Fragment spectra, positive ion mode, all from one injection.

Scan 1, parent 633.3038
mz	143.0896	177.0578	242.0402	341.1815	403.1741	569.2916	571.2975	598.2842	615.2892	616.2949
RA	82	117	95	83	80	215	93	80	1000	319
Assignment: Candidate ion formulas, none certain: C27H50N2NaO11S+ (score 0.32, explains 92%). Neutral losses: H2O to 615.2892. RT 1.5 min.

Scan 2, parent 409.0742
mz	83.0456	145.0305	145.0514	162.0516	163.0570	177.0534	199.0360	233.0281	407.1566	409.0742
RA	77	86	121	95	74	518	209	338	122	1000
annotation	C3H8NaO+	-	-	-	-	-	C10H8NaO3+	-	-	C16H18NaO11+ precursor
Assignment: Ion formula probably C16H18NaO11+. Confidence 0.82. RT 1.5 min.
Chance of each structure for C16H18O11 [M+Na]+: O-Feruloylgalactaric acid, COc1cc(C=CC(=O)OC(C(=O)O)C(O)C(O)C(O)C(=O)O)ccc1O, p=0.20; other, p=0.80

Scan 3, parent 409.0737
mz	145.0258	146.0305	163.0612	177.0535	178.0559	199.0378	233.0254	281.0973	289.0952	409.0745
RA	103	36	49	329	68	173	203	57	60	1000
annotation	C7H6NaO2+	-	C6H11O5+	-	-	-	C6H10NaO8+	-	-	C16H18NaO11+ precursor
Assignment: Ion formula probably C16H18NaO11+. Confidence 0.68. RT 1.5 min.
Chance of each structure for C16H18O11 [M+Na]+: O-Feruloylgalactaric acid, COc1cc(C=CC(=O)OC(C(=O)O)C(O)C(O)C(O)C(=O)O)ccc1O, p=0.18; other, p=0.82

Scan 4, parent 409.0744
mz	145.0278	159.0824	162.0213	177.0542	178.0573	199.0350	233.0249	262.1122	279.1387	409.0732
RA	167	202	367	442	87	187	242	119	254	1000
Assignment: Tentatively O-Feruloylgalactaric acid, COc1cc(C=CC(=O)OC(C(=O)O)C(O)C(O)C(O)C(=O)O)ccc1O (C16H18O11, [M+Na]+). RT 1.7 min.

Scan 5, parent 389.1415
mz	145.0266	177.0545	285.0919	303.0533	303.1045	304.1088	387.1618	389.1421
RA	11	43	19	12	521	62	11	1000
annotation	-	C10H9O3+	-	-	-	-	-	C15H26NaO10+ precursor
Assignment: Likely formula C15H26O10 ([M+Na]+, ion C15H26NaO10+). Confidence 0.82. RT 1.7 min.

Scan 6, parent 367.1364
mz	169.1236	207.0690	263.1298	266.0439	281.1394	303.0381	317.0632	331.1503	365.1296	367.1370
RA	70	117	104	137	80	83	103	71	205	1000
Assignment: Composition C16H24NaO8+; not identified further. This scan alone may not settle the call. RT 1.9 min.

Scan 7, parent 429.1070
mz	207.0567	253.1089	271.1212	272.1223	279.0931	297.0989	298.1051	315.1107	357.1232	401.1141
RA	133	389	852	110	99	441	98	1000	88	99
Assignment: Candidate ion formulas, none certain: C16H21N4O8S+ (score 0.10, explains 97%). RT 1.8 min.

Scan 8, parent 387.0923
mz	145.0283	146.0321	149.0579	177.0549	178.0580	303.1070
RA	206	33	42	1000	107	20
annotation	C9H5O2+	-	-	C10H9O3+	-	-
Assignment: Tentatively O-Feruloylgalactaric acid, COc1cc(C=CC(=O)OC(C(=O)O)C(O)C(O)C(O)C(=O)O)ccc1O (C16H18O11, [M+H]+). Confidence 0.50. RT 1.7 min.
Chance of each structure for C16H18O11 [M+H]+: O-Feruloylgalactaric acid, COc1cc(C=CC(=O)OC(C(=O)O)C(O)C(O)C(O)C(=O)O)ccc1O, p=0.50; other, p=0.50

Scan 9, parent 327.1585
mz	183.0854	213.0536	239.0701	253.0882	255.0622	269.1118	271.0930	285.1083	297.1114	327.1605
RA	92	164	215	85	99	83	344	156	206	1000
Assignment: Ion formula probably C20H23O4+. RT 1.5 min.

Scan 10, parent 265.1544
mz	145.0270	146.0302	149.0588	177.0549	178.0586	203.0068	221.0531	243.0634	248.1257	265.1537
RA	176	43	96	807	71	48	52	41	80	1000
annotation	C9H5O2+	-	C9H9O2+	C10H9O3+	-	-	-	-	C14H18NO3+	C14H21N2O3+ precursor
Assignment: [M+H]+ of C14H20N2O3; probably Feruloylputrescine, COc1cc(C=CC(=O)NCCCCN)ccc1O or a near isomer. Class: Cinnamic acids and derivatives. Confidence 0.75. RT 1.5 min.
Chance of each structure for C14H20N2O3 [M+H]+: Feruloylputrescine, COc1cc(C=CC(=O)NCCCCN)ccc1O, p=0.43; COc1ccc(C=CC(=O)NCCCCN)cc1O, p=0.09; other, p=0.48

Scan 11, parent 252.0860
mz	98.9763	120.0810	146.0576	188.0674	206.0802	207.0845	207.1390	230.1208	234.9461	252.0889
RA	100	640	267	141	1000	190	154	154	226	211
annotation	-	C8H10N+	-	-	C11H12NO3+	-	-	-	-	C12H14NO5+ precursor
Assignment: Likely formula C12H13NO5 ([M+H]+, ion C12H14NO5+). Confidence 0.76. RT 2.0 min.

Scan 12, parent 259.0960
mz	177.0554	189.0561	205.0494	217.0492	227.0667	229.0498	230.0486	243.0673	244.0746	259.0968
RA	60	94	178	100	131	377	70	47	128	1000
annotation	C10H9O3+	C11H9O3+	C11H9O4+	C12H9O4+	-	C13H9O4+	-	-	-	C15H15O4+ precursor
Assignment: Likely formula C15H14O4 ([M+H]+, ion C15H15O4+). Confidence 0.79. RT 1.7 min.

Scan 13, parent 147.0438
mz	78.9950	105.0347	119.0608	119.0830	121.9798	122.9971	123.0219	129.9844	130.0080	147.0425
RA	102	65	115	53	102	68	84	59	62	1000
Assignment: Composition C9H7O2+; not identified further. This scan alone may not settle the call. RT 1.4 min.

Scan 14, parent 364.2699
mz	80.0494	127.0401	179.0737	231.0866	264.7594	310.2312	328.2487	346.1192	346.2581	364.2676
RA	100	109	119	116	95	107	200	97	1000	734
annotation	C5H6N+	C6H7O3+	-	-	-	-	C18H34NO4+	-	C18H36NO5+	C18H38NO6+ precursor
Assignment: Likely formula C18H37NO6 ([M+H]+, ion C18H38NO6+). This scan alone may not settle the call. Confidence 0.92. RT 1.6 min.
Chance of each structure for C18H37NO6 [M+H]+: OCCCC(O)CCCCCCCCC(O)C1NC(CO)C(O)C1O, p=0.10; OCCCC(O)C(O)CCCCCCCCC1NC(CO)C(O)C1O, p=0.04; OCCCCC(O)CCCCCCCC(O)C1NC(CO)C(O)C1O (in silico), p=0.04; other, p=0.82

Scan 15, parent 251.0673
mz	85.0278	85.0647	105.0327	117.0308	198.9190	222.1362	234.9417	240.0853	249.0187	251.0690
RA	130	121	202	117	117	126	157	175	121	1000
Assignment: Composition C14H12NaO3+; not identified further. Another ion of the same compound would help confirm this. RT 1.6 min.

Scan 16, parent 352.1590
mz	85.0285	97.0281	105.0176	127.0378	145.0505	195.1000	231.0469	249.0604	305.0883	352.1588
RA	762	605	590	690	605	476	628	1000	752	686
annotation	C4H5O2+	C5H5O2+	C3H5O4+	C6H7O3+	C6H9O4+	C11H15O3+	-	C9H13O8+	-	C14H26NO9+ precursor
Assignment: Composition C14H26NO9+; not identified further. This scan alone may not settle the call. Confidence 0.97. RT 2.0 min.

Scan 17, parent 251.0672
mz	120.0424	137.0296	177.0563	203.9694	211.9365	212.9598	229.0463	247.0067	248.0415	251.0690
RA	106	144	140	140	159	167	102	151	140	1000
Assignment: Composition C14H12NaO3+; not identified further. Another ion of the same compound would help confirm this. RT 1.6 min.

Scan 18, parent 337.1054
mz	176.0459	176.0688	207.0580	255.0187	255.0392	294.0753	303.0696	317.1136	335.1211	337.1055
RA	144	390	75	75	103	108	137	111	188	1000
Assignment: Ion formula probably C18H18NaO5+. This scan alone may not settle the call. RT 1.7 min.

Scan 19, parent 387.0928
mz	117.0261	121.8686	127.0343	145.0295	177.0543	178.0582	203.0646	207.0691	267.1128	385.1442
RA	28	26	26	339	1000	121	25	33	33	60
annotation	-	-	-	C9H5O2+	C10H9O3+ feruloyl acylium	-	-	-	-	-
Assignment: [M+H]+ of C16H18O11, probably O-Feruloylgalactaric acid, COc1cc(C=CC(=O)OC(C(=O)O)C(O)C(O)C(O)C(=O)O)ccc1O. Another ion of the same compound would help confirm this. Confidence 0.80. RT 1.4 min.

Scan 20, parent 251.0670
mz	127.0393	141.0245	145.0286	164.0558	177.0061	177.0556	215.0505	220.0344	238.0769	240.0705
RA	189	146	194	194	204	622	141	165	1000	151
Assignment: No annotation. RT 1.5 min.

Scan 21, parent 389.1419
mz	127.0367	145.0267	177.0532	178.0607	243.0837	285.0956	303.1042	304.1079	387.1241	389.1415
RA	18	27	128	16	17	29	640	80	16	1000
annotation	-	-	-	-	-	-	C11H20NaO8+	-	-	C15H26NaO10+ precursor
Assignment: Likely formula C15H26O10 ([M+Na]+, ion C15H26NaO10+). Confidence 0.82. RT 1.7 min.

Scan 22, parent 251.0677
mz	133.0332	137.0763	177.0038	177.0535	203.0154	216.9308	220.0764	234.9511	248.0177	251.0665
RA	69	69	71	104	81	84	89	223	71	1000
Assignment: Composition C14H12NaO3+; not identified further. Another ion of the same compound would help confirm this. RT 1.6 min.

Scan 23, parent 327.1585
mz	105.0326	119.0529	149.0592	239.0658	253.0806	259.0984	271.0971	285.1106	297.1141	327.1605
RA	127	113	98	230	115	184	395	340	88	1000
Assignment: Ion formula probably C20H23O4+. RT 1.6 min.

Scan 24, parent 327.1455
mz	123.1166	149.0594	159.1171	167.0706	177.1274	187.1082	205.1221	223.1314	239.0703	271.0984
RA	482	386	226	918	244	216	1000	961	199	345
annotation	C9H15+	C9H9O2+	C12H15+	C9H11O3+	C12H17O+	-	C13H17O2+	C13H19O3+	C15H11O3+	-
Assignment: Ion formula probably C16H23O7+. Confidence 0.74. RT 1.8 min.

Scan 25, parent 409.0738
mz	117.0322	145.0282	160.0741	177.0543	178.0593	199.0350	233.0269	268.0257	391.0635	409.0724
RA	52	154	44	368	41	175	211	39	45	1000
annotation	-	C9H5O2+	-	C10H9O3+ feruloyl acylium	-	C10H8NaO3+	-	-	C16H16NaO10+	C16H18NaO11+ precursor
Assignment: [M+Na]+ of C16H18O11, probably O-Feruloylgalactaric acid, COc1cc(C=CC(=O)OC(C(=O)O)C(O)C(O)C(O)C(=O)O)ccc1O. Class: Organooxygen compounds. Confidence 0.81. RT 1.4 min.
Chance of each structure for C16H18O11 [M+Na]+: O-Feruloylgalactaric acid, COc1cc(C=CC(=O)OC(C(=O)O)C(O)C(O)C(O)C(=O)O)ccc1O, p=0.81; other, p=0.19

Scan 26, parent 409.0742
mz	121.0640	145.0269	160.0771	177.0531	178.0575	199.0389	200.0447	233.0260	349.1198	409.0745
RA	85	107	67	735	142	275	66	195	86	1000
annotation	C8H9O+	-	-	-	-	C12H7O3+	-	C6H10NaO8+	-	C16H18NaO11+ precursor
Assignment: Ion formula probably C16H18NaO11+. Confidence 0.58. RT 1.4 min.
Chance of each structure for C16H18O11 [M+Na]+: O-Feruloylgalactaric acid, COc1cc(C=CC(=O)OC(C(=O)O)C(O)C(O)C(O)C(=O)O)ccc1O, p=0.15; other, p=0.85

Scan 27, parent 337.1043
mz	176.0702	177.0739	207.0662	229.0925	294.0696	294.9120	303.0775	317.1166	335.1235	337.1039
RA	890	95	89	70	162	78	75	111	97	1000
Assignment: Ion formula probably C18H18NaO5+. This scan alone may not settle the call. Some main peaks are unassigned, so the spectrum may be mixed. RT 1.7 min.

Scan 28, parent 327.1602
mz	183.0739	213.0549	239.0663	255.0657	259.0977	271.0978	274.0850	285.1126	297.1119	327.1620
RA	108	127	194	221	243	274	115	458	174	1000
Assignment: Likely formula C20H22O4 ([M+H]+, ion C20H23O4+). RT 1.6 min.

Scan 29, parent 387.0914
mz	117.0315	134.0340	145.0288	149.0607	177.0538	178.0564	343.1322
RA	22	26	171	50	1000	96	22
annotation	-	-	C9H5O2+	C9H9O2+	C10H9O3+	-	-
Assignment: Tentatively O-Feruloylgalactaric acid, COc1cc(C=CC(=O)OC(C(=O)O)C(O)C(O)C(O)C(=O)O)ccc1O (C16H18O11, [M+H]+). Confidence 0.50. RT 1.5 min.
Chance of each structure for C16H18O11 [M+H]+: O-Feruloylgalactaric acid, COc1cc(C=CC(=O)OC(C(=O)O)C(O)C(O)C(O)C(=O)O)ccc1O, p=0.50; other, p=0.50

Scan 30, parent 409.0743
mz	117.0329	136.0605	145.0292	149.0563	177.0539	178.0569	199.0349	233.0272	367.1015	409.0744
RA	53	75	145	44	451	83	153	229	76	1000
annotation	C8H5O+	-	C9H5O2+	C7H10NaO2+	C10H9O3+ feruloyl acylium	-	C10H8NaO3+	-	-	C16H18NaO11+ precursor
Assignment: [M+Na]+ of C16H18O11, probably O-Feruloylgalactaric acid, COc1cc(C=CC(=O)OC(C(=O)O)C(O)C(O)C(O)C(=O)O)ccc1O. Class: Organooxygen compounds. Confidence 0.79. RT 1.4 min.
Chance of each structure for C16H18O11 [M+Na]+: O-Feruloylgalactaric acid, COc1cc(C=CC(=O)OC(C(=O)O)C(O)C(O)C(O)C(=O)O)ccc1O, p=0.79; other, p=0.21

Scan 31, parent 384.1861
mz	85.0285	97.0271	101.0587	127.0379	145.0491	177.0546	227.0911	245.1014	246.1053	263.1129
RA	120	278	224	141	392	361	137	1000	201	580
annotation	C4H5O2+	C5H5O2+	C5H9O2+	C6H7O3+	C6H9O4+	C10H9O3+	-	-	-	C11H19O7+
Assignment: Likely formula C15H26O10 ([M+NH4]+, ion C15H30NO10+). Class: Saccharolipids. Confidence 0.94. RT 1.7 min.

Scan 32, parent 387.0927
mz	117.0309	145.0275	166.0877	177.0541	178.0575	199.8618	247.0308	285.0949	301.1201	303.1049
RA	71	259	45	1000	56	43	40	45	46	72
annotation	-	C9H5O2+	-	C10H9O3+	-	-	-	C13H17O7+	-	C13H19O8+
Assignment: Ion formula probably C16H19O11+. Confidence 0.60. RT 1.5 min.

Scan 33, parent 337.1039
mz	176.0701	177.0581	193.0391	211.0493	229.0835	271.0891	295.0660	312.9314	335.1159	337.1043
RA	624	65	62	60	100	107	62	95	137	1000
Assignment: Ion formula probably C18H18NaO5+. This scan alone may not settle the call. RT 1.7 min.

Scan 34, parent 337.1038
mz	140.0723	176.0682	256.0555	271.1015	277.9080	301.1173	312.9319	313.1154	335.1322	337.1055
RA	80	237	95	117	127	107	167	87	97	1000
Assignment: Ion formula probably C18H18NaO5+. This scan alone may not settle the call. RT 1.8 min.

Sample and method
Species: Citrus sinensis
Instrument: maXis 4G
Preparation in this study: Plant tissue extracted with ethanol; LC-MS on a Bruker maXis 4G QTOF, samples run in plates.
Material: Leaf
Genotype: rootstock: Swingle
Strain: Hamlin
Health: Sick
Hlb disease rating: 3
Data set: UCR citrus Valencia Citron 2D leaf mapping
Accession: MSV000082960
